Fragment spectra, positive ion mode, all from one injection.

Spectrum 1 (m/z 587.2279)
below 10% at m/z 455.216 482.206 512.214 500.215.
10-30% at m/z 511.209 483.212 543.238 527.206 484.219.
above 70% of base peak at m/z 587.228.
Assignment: Mass differences fit CO2 to 543.238, C2H4O2 to 527.206. Candidate ion formulas, none certain: C26H39N2O11S+ (83% of fragment height). tR 4.1 min.

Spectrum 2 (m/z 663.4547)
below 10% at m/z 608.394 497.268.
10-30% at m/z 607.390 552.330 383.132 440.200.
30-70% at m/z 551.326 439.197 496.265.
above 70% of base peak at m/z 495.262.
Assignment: Ion formula C42H64O4P+; adduct and structure open. This scan alone may not settle the call. tR 6.7 min.

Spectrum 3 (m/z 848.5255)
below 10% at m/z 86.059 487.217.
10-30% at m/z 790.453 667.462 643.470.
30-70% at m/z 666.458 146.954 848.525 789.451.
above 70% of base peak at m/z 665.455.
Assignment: Mass differences fit C3H9N to 789.451. Low-mass fragments fit 86.059 C4H8NO+. tR 4.4 min.

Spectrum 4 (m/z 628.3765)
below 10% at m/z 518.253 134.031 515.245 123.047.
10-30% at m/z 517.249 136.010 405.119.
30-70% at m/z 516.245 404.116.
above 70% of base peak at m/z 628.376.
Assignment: Ion formula C38H50N3O5+; adduct and structure open. This scan alone may not settle the call. tR 7.3 min.

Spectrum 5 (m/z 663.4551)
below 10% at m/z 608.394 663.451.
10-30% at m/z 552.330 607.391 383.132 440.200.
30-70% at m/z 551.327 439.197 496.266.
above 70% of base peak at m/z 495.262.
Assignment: Ion formula C42H64O4P+; adduct and structure open. This scan alone may not settle the call. tR 7.0 min.

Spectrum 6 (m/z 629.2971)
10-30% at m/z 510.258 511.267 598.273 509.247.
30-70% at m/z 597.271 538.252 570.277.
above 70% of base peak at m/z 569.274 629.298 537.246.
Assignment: Mass differences fit CH4O to 597.271, C2H4O2 to 569.274. tR 4.1 min.

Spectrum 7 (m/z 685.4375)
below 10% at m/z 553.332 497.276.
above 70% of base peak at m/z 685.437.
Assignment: Tentative composition C42H63NaO4P+. This ion alone may not settle the call. tR 6.6 min.

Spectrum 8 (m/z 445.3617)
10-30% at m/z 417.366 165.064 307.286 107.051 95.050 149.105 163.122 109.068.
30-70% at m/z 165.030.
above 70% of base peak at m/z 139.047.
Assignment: Mass differences fit CO to 417.366. tR 5.8 min.

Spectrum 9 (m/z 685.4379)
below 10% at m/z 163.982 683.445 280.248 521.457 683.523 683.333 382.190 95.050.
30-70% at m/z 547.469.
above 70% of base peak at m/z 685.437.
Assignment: Ion formula C42H63NaO4P+; adduct and structure open. This ion alone may not settle the call. tR 5.3 min.

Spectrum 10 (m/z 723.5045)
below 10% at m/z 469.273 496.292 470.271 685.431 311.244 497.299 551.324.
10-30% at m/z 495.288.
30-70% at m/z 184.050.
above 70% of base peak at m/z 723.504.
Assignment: Tentative composition C39H72NaO10+. This scan alone may not settle the call. tR 5.1 min.

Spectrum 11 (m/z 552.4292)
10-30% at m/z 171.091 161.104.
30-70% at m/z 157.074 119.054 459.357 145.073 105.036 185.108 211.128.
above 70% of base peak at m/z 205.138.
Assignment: Low-mass fragments fit 171.091 C11H11N2+. tR 7.0 min.

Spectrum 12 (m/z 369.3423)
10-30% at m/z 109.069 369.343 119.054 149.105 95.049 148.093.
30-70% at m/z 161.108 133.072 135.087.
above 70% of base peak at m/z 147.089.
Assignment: Low-mass fragments fit 161.108 C10H13N2+, 95.049 C6H7O+. tR 5.5 min.

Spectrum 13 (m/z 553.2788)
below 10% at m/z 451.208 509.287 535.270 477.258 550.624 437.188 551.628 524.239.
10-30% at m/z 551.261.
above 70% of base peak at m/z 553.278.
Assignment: Ion formula C30H42NaO8+; adduct and structure open. tR 4.1 min.

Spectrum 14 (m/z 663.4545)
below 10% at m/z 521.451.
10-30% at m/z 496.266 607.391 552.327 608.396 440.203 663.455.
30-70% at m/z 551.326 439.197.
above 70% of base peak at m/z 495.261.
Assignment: Tentative composition C42H64O4P+. The call may need more than this one scan. tR 5.8 min.

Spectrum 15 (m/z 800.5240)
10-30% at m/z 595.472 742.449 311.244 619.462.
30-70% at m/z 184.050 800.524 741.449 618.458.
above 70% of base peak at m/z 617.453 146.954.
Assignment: Tentative composition C44H76NNaO8P+. Likely class: Glycerophospholipids. tR 4.9 min.
Fragment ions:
595.472 = C39H63O4+
800.524 = C44H76NNaO8P+ (precursor)

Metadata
Sample origin: Pseudo-nitzschia multistriata
Instrument: impact HD
Study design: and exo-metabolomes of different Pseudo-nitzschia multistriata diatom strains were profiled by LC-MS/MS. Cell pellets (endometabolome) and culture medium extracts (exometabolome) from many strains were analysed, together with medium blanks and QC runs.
Material: cells (endometabolome)
Study: Pseudo-nitzschia multistriata
Accession: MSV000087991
